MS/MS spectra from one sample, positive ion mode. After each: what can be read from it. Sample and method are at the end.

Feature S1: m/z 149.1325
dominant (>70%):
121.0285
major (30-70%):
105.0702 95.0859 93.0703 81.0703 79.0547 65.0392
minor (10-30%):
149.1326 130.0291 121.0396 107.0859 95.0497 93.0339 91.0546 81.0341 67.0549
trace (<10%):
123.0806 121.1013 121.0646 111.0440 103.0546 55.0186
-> The ion is C11H17+. Confidence 1.00. Observed at 11 s.

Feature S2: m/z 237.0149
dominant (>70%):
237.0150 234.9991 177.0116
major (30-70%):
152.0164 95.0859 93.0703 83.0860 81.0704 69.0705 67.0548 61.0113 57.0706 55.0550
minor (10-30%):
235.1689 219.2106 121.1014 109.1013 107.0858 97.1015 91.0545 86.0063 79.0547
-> Tentative composition C10H9N2OS2+. Observed at 11 s.

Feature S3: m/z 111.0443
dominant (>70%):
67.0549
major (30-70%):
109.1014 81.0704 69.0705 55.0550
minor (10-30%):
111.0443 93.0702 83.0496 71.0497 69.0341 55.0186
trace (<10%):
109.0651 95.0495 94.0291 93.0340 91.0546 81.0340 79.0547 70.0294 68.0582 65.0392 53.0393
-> Ion C6H7O2+, likely [M+H]+ of C6H6O2; structure open. Confidence 0.85. Observed at 10 s.
Chance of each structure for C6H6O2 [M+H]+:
- Hydroquinone, Oc1ccc(O)cc1, p=0.16
- Catechol, Oc1ccccc1O, p=0.05
- Resorcinol, Oc1cccc(O)c1, p=0.04
- other, p=0.75

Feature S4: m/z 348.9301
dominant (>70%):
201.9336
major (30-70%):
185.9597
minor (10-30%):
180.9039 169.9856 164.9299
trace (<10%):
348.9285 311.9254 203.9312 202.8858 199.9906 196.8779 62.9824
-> Likely inorganic or metal-containing ion. Confidence 0.80. Observed at 17 s.

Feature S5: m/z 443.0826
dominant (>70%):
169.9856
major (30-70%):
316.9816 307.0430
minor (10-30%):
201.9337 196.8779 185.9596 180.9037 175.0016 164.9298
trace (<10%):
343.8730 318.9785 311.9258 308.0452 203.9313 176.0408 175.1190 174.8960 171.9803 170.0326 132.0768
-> Likely inorganic or metal-containing ion. Confidence 0.80. Observed at 17 s.

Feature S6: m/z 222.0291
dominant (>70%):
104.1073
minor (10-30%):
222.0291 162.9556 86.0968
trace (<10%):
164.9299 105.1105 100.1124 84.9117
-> Likely Phosphocholine, C[N+](C)(C)CCOP(=O)([O-])O (C5H14NO4P, [M+K]+). A better scan would help confirm this. Confidence 0.71. Observed at 17 s.
Chance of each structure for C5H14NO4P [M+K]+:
- Phosphocholine, C[N+](C)(C)CCOP(=O)([O-])O, p=0.71
- other, p=0.29

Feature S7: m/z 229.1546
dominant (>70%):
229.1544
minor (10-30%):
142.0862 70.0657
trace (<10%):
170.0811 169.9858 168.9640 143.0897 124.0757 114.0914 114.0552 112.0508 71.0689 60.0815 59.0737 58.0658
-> Tentatively Tmap, CC(C(=O)N1CCCC1C(=O)[O-])[N+](C)(C)C (C11H21N2O3, [M]+). Likely class: Carboxylic acids and derivatives. Confidence 0.70. Observed at 16 s.
Chance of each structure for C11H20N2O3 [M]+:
- Tmap, CC(C(=O)N1CCCC1C(=O)[O-])[N+](C)(C)C, p=0.70
- other, p=0.30

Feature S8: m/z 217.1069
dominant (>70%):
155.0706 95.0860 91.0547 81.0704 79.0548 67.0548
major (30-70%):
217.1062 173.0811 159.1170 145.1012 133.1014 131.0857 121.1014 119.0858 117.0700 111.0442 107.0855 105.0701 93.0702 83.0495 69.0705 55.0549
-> Tentatively Lactone G (AA-DEG), O=C1CCCCC(=O)OCCOCCO1 or a related isomer (C10H16O5, [M+H]+). A better scan would help confirm this. Confidence 0.59. Observed at 10 s.
Chance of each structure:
- Lactone G (AA-DEG), O=C1CCCCC(=O)OCCOCCO1 as [M+H]+, p=0.25
- bis(2-hydroxyethyl) hexanedioate, O=C(CCCCC(=O)OCCO)OCCO as [M+H-H2O]+, p=0.11
- other, p=0.64

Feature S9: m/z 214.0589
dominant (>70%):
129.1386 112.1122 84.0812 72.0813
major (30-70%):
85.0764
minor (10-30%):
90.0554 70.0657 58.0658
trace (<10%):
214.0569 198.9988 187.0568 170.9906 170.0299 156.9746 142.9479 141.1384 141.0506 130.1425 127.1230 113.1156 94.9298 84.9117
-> Tentatively Citrulline, NC(=O)NCCCC(N)C(=O)O (C6H13N3O3, [M+K]+). The call may need more than this one scan. Confidence 0.52. Observed at 17 s.
Chance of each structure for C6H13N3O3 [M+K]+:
- Citrulline, NC(=O)NCCCC(N)C(=O)O, p=0.52
- other, p=0.48

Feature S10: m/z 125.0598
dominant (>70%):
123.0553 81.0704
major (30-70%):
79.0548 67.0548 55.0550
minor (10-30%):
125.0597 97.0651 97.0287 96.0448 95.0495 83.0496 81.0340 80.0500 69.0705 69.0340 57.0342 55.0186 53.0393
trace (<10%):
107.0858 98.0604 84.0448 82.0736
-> Ion C7H9O2+, likely [M+H]+ of C7H8O2; structure open. Confidence 0.76. Observed at 11 s.
Chance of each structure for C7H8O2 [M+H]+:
- Gastrodigenin, OCc1ccc(O)cc1, p=0.08
- Methylhydroquinone, Cc1cc(O)ccc1O, p=0.07
- 3-hydroxybenzyl alcohol, OCc1cccc(O)c1, p=0.04
- Salicyl alcohol, OCc1ccccc1O, p=0.03
- other, p=0.78

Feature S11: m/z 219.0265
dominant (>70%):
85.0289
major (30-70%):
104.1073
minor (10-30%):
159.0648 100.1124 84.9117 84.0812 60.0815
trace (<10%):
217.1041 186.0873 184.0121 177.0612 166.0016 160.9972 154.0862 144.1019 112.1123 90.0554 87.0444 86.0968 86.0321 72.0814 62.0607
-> By mass alone: 90.0554 C3H8NO2+, 85.0289 C4H5O2+. Observed at 18 s.

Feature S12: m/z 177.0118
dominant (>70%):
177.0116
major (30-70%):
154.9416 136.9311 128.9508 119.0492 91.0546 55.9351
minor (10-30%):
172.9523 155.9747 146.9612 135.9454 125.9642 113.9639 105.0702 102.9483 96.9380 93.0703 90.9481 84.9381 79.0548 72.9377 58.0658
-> Likely inorganic or metal-containing ion. Confidence 0.65. Observed at 13 s.

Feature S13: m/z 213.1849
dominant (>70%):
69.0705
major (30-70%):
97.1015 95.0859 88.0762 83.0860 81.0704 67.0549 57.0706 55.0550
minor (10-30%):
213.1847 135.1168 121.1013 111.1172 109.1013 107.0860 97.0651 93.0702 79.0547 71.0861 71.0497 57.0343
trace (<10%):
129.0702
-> The ion is C13H25O2+. Confidence 0.99. Observed at 12 s.

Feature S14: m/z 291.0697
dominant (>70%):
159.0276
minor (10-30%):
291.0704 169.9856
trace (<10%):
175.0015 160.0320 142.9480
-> Likely Inosine, O=c1nc[nH]c2c1ncn2C1OC(CO)C(O)C1O (C10H12N4O5, [M+Na]+). Likely class: Purine nucleosides. Confidence 0.74. Observed at 16 s.
Chance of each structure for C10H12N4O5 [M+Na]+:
- Inosine, O=c1nc[nH]c2c1ncn2C1OC(CO)C(O)C1O, p=0.74
- Allopurinol riboside, OCC1OC(n2ncc3c(O)ncnc32)C(O)C1O, p=0.04
- other, p=0.22

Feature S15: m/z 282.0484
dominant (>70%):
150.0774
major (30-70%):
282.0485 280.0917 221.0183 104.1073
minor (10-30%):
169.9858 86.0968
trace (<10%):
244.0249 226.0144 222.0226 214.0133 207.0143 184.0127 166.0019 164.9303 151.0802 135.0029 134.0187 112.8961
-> No confident match or formula. Observed at 16 s.

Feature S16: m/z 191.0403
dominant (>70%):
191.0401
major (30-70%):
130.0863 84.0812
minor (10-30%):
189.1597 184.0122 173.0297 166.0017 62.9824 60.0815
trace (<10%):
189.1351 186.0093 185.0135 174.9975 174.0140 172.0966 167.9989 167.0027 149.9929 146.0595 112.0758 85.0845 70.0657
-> Neutral losses: NH3 to 174.0140, H2O to 173.0297. Observed at 18 s.

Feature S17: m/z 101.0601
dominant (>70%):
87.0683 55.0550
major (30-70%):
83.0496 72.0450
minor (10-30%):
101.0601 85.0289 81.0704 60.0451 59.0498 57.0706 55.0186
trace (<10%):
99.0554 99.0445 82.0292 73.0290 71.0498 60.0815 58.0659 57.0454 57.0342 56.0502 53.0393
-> The ion is C5H9O2+. A better scan would help confirm this. Observed at 11 s.

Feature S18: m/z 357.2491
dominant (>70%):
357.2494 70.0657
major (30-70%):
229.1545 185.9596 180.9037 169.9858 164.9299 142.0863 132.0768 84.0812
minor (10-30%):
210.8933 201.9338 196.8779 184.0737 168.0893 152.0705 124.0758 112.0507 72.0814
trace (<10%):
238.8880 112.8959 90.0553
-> Tentative composition C17H33N4O4+. The call may need more than this one scan. Confidence 0.64. Observed at 19 s.

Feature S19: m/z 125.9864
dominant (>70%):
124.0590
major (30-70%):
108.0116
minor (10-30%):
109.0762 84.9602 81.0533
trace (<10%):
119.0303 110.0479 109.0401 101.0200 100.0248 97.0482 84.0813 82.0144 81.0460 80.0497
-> Unassigned. Observed at 15 s.

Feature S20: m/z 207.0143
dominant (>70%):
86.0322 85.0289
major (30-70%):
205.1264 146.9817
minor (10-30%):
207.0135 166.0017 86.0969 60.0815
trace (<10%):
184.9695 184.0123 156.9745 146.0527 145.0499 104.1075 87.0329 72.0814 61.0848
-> Unknown. Observed at 17 s.

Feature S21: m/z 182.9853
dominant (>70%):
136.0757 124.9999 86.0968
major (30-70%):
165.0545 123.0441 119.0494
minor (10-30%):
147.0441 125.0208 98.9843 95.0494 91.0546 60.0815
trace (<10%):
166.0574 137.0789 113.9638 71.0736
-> Reads as iron adduct ion (FeC5H7N2O2+). A better scan would help confirm this. Confidence 0.91. Observed at 14 s.

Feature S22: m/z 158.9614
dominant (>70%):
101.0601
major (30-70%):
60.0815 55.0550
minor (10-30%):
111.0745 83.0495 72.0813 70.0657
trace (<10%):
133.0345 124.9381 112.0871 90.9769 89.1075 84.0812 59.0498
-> Likely inorganic or metal-containing ion. A better scan would help confirm this. Confidence 0.78. Observed at 14 s.

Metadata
Source: Mus musculus
Mass spectrometer: Q Exactive
Preparation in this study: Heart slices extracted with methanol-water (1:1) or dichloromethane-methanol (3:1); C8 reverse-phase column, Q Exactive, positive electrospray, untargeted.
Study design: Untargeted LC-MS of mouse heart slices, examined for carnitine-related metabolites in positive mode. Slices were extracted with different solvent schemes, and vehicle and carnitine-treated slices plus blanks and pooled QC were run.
Extract: methanol-water (1:1)
Latitude and longitude as deposited: 35.19 N, 97.44 W
Material: heart slices
Method: C8 column, positive mode, Q Exactive
Treatment: vehicle
Study: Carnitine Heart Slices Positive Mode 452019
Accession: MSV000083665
